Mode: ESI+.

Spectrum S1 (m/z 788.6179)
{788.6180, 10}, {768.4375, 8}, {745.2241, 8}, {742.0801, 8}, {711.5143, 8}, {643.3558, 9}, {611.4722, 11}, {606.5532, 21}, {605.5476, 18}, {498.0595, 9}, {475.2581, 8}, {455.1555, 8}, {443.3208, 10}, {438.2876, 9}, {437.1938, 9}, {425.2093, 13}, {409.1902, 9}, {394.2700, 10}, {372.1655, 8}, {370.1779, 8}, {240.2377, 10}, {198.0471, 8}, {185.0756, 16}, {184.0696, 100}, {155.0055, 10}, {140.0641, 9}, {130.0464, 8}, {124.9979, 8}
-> Ion formula probably C44H87NO8P+. It comes off at 7.0 min.

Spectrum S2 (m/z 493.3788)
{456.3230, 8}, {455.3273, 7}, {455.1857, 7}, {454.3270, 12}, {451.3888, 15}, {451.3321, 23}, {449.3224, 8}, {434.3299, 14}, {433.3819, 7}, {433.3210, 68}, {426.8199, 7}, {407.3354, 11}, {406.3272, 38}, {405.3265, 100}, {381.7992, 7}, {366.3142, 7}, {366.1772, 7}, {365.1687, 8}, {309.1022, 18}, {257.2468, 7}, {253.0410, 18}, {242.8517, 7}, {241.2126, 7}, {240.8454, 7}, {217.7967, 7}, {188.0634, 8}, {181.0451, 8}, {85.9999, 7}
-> Mass differences fit C3H6 to 451.3321. It comes off at 10.4 min.

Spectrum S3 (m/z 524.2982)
{424.1704, 9} (C17H31NO9P+), {348.9956, 9}, {343.3990, 9}, {342.3028, 9}, {340.2945, 21}, {339.2889, 100} (C21H39O3+), {331.2354, 12}, {319.1520, 11} (C11H28O8P+), {270.8703, 9}, {209.2081, 9}, {198.9797, 14} (C7H4O5P+), {176.0580, 12}, {163.1410, 9}, {159.1235, 11}, {154.1231, 10} (C9H16NO+), {149.1337, 12}, {140.0687, 12} (C7H10NO2+), {136.1139, 12}, {126.9995, 9}, {124.9957, 10}, {116.0622, 9}, {111.1112, 11}, {108.0852, 9}, {107.0798, 11}, {104.1089, 11}, {95.0823, 9}, {83.0771, 8}, {81.0672, 16}
-> A weak lead: LPS 18:1, C24H46NO9P, [M+H]+. (p = 0.57). It comes off at 6.6 min.

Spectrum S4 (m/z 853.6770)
{853.6744, 100} (C47H95N2NaO7P+ (precursor)), {851.6586, 13}, {810.6430, 8}, {797.6100, 6}, {797.5097, 7}, {796.6056, 24}, {795.7704, 5}, {795.6045, 40}, {794.5995, 62} (C44H86NNaO7P+), {793.5957, 18}, {792.5814, 16}, {791.5789, 5}, {673.6276, 6}, {672.6173, 10}, {671.6115, 13}, {670.6126, 29}, {669.2597, 5}, {668.5981, 10}, {667.6205, 5}, {293.9488, 5}, {257.1858, 5}, {184.0701, 27}, {164.0000, 5}, {146.9737, 5}, {132.0078, 5}, {128.1086, 6}, {104.1008, 5}, {86.0879, 5}
-> Likely the lipid SM 42:1;O3 (C47H95N2O7P, [M+Na]+). (p = 0.74). It comes off at 8.6 min.

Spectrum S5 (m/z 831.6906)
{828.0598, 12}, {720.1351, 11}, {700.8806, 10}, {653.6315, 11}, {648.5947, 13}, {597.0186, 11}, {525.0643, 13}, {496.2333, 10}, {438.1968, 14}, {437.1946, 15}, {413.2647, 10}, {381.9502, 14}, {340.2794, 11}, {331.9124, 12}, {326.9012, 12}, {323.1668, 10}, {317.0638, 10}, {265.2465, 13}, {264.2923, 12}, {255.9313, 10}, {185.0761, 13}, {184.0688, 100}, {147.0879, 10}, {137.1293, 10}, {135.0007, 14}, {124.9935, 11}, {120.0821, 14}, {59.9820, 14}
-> Ion formula probably C47H96N2O7P+. This scan alone may not settle the call. It comes off at 6.3 min.

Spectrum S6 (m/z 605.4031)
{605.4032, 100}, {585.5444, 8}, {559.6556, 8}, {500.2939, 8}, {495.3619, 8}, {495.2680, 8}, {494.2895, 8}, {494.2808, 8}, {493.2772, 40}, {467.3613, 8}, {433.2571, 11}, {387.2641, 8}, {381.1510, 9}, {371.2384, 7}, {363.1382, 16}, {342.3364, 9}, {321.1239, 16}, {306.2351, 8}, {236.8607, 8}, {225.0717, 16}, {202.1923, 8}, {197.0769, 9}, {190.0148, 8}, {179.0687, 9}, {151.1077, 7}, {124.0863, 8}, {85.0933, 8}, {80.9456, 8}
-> Ion formula probably C33H58NaO8+. This scan alone may not settle the call. It comes off at 10.2 min.

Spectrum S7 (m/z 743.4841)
{743.4898, 31}, {741.5440, 22}, {740.5021, 24}, {696.4778, 14}, {605.5560, 18}, {603.5290, 24} (C37H72NaO4+), {600.5015, 15}, {578.5168, 13}, {577.5172, 21}, {507.2805, 16}, {415.2117, 15}, {333.1958, 14}, {309.1394, 13}, {265.2531, 16} (C18H33O+), {263.2399, 14}, {239.2313, 16}, {196.0096, 28}, {195.0429, 14} (C13H7O2+), {195.0000, 100}, {184.0717, 27}, {164.0073, 17}, {143.0798, 13}, {135.1324, 13}, {133.0813, 13}, {120.9587, 15}, {109.0962, 18}, {89.0573, 14}, {85.0971, 13}
-> Ion formula probably C38H73NaO10P+. (p = 0.57). It comes off at 11.0 min.

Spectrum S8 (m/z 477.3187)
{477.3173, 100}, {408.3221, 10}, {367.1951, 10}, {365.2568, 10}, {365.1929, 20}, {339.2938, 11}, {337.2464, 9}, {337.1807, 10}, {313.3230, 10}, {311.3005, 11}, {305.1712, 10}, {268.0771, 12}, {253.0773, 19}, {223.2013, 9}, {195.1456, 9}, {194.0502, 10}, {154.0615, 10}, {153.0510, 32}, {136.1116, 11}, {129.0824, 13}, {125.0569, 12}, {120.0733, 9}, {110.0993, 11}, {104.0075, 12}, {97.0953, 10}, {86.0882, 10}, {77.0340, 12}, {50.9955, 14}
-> Ion formula probably C26H46NaO6+. This scan alone may not settle the call. It comes off at 9.6 min.

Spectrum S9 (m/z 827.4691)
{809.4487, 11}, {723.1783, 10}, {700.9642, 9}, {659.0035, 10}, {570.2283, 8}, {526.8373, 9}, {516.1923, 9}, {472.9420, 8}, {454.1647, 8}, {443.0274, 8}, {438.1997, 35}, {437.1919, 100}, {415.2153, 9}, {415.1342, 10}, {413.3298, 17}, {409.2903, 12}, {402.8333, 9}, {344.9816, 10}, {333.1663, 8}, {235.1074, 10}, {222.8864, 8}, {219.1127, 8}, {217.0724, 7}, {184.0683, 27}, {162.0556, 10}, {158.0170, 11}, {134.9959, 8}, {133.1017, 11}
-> Small ions: 133.1017 C10H13+. It comes off at 6.2 min.

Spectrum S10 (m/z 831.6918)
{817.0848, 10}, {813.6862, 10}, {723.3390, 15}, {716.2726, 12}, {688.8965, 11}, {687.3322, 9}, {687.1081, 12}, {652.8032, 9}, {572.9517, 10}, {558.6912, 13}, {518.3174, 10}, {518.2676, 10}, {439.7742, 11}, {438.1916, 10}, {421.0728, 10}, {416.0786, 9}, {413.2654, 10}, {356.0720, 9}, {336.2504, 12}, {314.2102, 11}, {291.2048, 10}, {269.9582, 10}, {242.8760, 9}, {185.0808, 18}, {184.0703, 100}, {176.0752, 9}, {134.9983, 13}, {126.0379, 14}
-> Ion formula probably C47H96N2O7P+. This scan alone may not settle the call. It comes off at 6.4 min.

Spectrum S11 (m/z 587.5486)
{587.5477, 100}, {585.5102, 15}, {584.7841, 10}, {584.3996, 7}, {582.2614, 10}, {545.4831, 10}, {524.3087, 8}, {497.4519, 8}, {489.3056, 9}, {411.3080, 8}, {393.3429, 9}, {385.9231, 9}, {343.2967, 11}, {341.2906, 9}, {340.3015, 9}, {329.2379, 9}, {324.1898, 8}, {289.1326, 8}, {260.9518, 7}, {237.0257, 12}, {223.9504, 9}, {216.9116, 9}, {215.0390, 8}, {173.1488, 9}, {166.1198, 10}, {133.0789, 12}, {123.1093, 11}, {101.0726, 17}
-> Ion formula probably C36H72N2NaO2+. Another ion of the same compound would help confirm this. It comes off at 10.9 min.

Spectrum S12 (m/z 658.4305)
{658.4285, 100} (C36H61NNaO8+ (precursor)), {598.4058, 24} (C34H57NNaO6+), {546.3027, 20} (C28H45NNaO8+), {538.3854, 14}, {487.2835, 12}, {434.1776, 12} (C20H29NNaO8+), {355.1349, 11}, {339.2973, 13}, {322.2740, 10} (C20H36NO2+), {310.1686, 16}, {293.1542, 24} (C20H21O2+), {292.1521, 30}, {291.2150, 10} (C15H31O5+), {275.1467, 12}, {274.1447, 16} (C16H20NO3+), {256.1317, 13}, {251.0914, 10} (C13H15O5+), {249.0926, 10} (C8H18NaO7+), {246.1545, 12}, {239.2373, 11} (C16H31O+), {228.1350, 22} (C13H19NNaO+), {224.1496, 11} (C9H22NO5+), {177.0830, 24}, {165.0888, 13} (C8H14NaO2+), {147.1096, 12}, {141.0633, 10}, {130.0849, 14} (C6H12NO2+), {90.0600, 15}
-> Ion formula probably C36H61NNaO8+. Another ion of the same compound would help confirm this. (p = 0.64). It comes off at 9.8 min.

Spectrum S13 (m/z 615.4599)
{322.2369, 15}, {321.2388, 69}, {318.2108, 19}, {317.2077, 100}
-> Ion formula probably C36H64NaO6+. It comes off at 7.1 min.

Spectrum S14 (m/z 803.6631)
{788.4417, 9}, {785.6311, 7}, {749.4844, 7}, {666.4806, 9}, {663.4409, 8}, {661.7012, 8}, {643.0683, 8}, {575.5291, 8}, {558.1465, 9}, {505.3060, 11}, {478.3268, 7} (C24H49NO6P+), {475.2667, 8}, {470.1237, 9}, {457.0913, 8}, {423.1926, 8}, {407.1460, 7}, {403.2686, 10}, {397.3705, 9}, {375.9986, 8}, {339.1876, 8}, {290.1170, 8}, {265.2498, 7} (C18H33O+), {186.0703, 9}, {185.0844, 10}, {184.0710, 100}, {162.0431, 8}, {141.1602, 7}, {86.0938, 10}
-> Ion formula probably C45H92N2O7P+. It comes off at 7.2 min.

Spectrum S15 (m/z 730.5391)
{728.6096, 9}, {686.4408, 13}, {685.4460, 8}, {684.4485, 7}, {669.4431, 9}, {668.4934, 10} (C38H71NO6P+), {591.5298, 13} (C38H71O4+), {590.5308, 9}, {589.5197, 40} (C38H69O4+), {561.4736, 11}, {545.5047, 12} (C33H70O3P+), {544.4988, 8}, {478.3119, 7}, {466.3215, 7}, {444.4264, 7}, {377.3683, 7}, {377.3032, 8} (C24H41O3+), {265.2520, 9} (C18H33O+), {185.0777, 10}, {184.0713, 100}, {167.9310, 7}, {155.1813, 7}, {151.0533, 8} (C12H7+), {146.9843, 7} (C4H4O4P+), {135.1156, 7} (C10H15+), {103.9650, 7}, {95.0824, 7}, {81.0619, 8}
-> Ion formula probably C40H77NO8P+. Likely class: Glycerophospholipids. (p = 0.80). It comes off at 9.2 min.

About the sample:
Species named by the depositors: Homo sapiens
Instrument: maXis
Study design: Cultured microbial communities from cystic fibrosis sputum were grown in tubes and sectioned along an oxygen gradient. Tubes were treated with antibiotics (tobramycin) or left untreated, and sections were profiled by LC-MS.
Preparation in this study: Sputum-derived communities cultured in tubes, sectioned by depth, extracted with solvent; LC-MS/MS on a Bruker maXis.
Material: sputum culture section
Treatment: untreated
Project: 3D WinCF Tubes
Keywords: cystic fibrosis
